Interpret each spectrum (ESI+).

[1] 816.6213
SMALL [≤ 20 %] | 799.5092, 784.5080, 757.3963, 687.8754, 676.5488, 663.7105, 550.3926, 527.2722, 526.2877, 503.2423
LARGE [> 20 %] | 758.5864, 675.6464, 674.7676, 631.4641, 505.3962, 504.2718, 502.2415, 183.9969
Tentative composition C44H87N3O8P+. Another ion of the same compound would help confirm this. It comes off at 19.1 min.

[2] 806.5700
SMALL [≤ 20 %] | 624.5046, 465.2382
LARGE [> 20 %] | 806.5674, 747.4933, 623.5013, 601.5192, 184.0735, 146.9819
Probably PC 36:3, C44H82NO8P, as [M+Na]+. Estimated probability 0.84. It comes off at 19.2 min.
Peak assignments: 806.5674 C44H82NNaO8P+ precursor; 747.4933 C41H73NaO8P+ (loss of C3H9N); 146.9819 C2H5NaO4P+

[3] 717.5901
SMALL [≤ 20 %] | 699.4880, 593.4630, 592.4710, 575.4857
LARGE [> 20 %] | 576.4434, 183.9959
Tentative composition C40H82N2O6P+. This scan alone may not settle the call. It comes off at 19.3 min.

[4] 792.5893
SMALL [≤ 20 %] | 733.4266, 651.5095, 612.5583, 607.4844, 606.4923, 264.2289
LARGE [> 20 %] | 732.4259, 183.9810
Tentative composition C46H83NO7P+. It comes off at 19.4 min.

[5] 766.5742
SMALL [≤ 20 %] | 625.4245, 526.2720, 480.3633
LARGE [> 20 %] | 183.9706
Tentative composition C44H81NO7P+. Some main peaks are unassigned, so the spectrum may be mixed. It comes off at 19.7 min.

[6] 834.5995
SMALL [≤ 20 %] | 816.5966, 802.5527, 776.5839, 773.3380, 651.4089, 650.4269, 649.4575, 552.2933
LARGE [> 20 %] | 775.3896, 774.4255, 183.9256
Tentative composition C48H85NO8P+. This scan alone may not settle the call. Some main peaks are unassigned, so the spectrum may be mixed. It comes off at 19.7 min.

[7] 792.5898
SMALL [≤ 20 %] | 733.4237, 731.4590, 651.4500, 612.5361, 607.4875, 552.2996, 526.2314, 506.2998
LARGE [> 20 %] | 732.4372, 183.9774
A weak lead: PC 38:4, C46H84NO8P, [M+H-H2O]+. Estimated probability 0.66. It comes off at 19.9 min.

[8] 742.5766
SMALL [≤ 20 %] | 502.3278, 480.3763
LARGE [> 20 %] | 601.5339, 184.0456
Tentative composition C42H81NO7P+. This scan alone may not settle the call. It comes off at 19.9 min.

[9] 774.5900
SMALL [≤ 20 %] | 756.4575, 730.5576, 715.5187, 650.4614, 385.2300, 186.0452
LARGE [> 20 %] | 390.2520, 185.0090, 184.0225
Tentative composition C46H80NO8+. This scan alone may not settle the call. It comes off at 19.9 min.

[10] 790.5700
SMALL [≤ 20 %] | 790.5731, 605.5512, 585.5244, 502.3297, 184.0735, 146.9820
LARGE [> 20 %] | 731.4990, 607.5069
Likely formula C44H82NO7P ([M+Na]+, ion C44H82NNaO7P+). Estimated probability 0.75. It comes off at 20.0 min.
Peak assignments: 790.5731 C44H82NNaO7P+ precursor; 731.4990 C41H73NaO7P+ (loss of C3H9N); 605.5512 C39H73O4+; 146.9820 C2H5NaO4P+

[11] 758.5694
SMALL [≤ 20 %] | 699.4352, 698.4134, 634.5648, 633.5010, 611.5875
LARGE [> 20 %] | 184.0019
Tentative composition C42H81NO8P+. This scan alone may not settle the call. It comes off at 20.1 min.

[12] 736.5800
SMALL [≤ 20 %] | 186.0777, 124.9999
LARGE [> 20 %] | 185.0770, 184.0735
A weak lead: PC O-32:0;O, C40H82NO8P, [M+H]+. Estimated probability 0.83. It comes off at 20.2 min.
Peak assignments: 184.0735 C5H15NO4P+

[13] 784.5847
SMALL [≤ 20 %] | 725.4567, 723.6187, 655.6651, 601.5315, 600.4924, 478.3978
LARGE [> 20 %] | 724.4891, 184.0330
Tentative composition C44H83NO8P+. This scan alone may not settle the call. It comes off at 20.2 min.

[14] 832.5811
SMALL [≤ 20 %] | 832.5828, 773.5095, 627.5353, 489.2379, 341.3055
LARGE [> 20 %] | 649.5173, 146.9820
A weak lead: PC 38:4, C46H84NO8P, [M+Na]+. Estimated probability 0.50. It comes off at 20.7 min.
Peak assignments: 832.5828 C46H84NNaO8P+ precursor; 773.5095 C43H75NaO8P+ (loss of C3H9N); 489.2379 C25H39NaO6P+; 341.3055 C21H41O3+; 146.9820 C2H5NaO4P+

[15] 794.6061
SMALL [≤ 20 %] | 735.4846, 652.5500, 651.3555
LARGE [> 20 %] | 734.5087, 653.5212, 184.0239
Tentative composition C46H85NO7P+. This scan alone may not settle the call. It comes off at 20.7 min.

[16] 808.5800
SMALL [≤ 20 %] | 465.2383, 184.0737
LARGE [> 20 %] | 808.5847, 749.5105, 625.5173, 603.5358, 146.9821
Tentative composition C44H84NNaO8P+. Estimated probability 0.64. It comes off at 20.8 min.
Peak assignments: 808.5847 C44H84NNaO8P+ precursor; 749.5105 C41H75NaO8P+ (loss of C3H9N); 603.5358 C39H71O4+; 146.9821 C2H5NaO4P+

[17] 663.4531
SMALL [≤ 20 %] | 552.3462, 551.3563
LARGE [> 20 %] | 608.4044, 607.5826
Ion formula C42H64O4P+; adduct and structure open. This scan alone may not settle the call. It comes off at 20.9 min.

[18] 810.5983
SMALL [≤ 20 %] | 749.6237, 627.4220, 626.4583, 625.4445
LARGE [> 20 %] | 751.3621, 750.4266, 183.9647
Tentative composition C46H85NO8P+. Some main peaks are unassigned, so the spectrum may be mixed. It comes off at 20.9 min.

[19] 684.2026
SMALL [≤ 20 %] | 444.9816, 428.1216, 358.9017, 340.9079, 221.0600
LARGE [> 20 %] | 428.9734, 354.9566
Likely siloxane background ion. This scan alone may not settle the call. Estimated probability 0.93. It comes off at 21.4 min.

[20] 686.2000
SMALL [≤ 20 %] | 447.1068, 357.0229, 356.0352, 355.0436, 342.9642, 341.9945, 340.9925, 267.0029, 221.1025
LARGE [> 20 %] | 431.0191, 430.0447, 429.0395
Likely siloxane background ion. This scan alone may not settle the call. Estimated probability 0.93. It comes off at 21.5 min.

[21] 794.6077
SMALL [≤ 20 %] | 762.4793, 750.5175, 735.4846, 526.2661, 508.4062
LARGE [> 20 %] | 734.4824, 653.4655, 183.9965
Tentative composition C46H85NO7P+. This scan alone may not settle the call. Some main peaks are unassigned, so the spectrum may be mixed. It comes off at 21.6 min.

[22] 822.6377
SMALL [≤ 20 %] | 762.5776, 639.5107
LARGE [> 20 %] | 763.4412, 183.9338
Tentative composition C48H89NO7P+. Some main peaks are unassigned, so the spectrum may be mixed. It comes off at 21.7 min.

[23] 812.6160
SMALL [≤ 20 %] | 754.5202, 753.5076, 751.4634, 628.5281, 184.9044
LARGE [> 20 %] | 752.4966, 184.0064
Tentative composition C46H87NO8P+. This scan alone may not settle the call. Estimated probability 0.84. It comes off at 21.9 min.

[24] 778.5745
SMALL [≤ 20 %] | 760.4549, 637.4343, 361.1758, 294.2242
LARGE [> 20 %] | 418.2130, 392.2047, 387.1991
Ion formula C45H81NO7P+; adduct and structure open. This scan alone may not settle the call. It comes off at 21.9 min.

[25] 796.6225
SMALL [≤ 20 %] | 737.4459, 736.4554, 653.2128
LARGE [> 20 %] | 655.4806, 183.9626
Tentative composition C46H87NO7P+. This scan alone may not settle the call. Some main peaks are unassigned, so the spectrum may be mixed. It comes off at 22.0 min.

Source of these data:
Species: Homo sapiens
Instrument: LTQ Velos ETD
Clinical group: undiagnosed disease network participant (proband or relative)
Material: blood plasma
Method: LC-MS/MS lipidomics, positive mode
Title: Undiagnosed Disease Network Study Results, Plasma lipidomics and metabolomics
